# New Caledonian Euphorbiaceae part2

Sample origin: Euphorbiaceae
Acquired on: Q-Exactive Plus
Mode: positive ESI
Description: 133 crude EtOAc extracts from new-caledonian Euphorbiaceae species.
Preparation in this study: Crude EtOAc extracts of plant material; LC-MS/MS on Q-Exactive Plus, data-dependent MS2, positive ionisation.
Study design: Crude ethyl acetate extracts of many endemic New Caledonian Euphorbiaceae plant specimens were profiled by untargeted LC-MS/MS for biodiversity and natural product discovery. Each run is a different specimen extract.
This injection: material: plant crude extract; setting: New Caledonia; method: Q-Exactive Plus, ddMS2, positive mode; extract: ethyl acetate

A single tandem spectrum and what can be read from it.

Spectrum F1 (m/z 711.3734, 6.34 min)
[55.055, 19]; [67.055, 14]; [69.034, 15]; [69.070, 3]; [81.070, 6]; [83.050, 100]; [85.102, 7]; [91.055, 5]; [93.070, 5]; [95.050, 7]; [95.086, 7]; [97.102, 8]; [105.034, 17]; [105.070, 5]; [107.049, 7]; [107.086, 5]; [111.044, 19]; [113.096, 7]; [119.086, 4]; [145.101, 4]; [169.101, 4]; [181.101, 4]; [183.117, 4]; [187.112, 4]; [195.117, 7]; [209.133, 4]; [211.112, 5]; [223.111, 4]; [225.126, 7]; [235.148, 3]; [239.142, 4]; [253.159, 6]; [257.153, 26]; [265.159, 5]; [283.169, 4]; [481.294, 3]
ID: Fragments with one fitting formula: 113.096 C7H13O+, 111.044 C6H7O2+, 107.049 C7H7O+, 97.102 C7H13+, 95.086 C7H11+, 95.050 C6H7O+, 85.102 C6H13+, 83.050 C5H7O+, 81.070 C6H9+, 69.034 C4H5O+, 67.055 C5H7+.
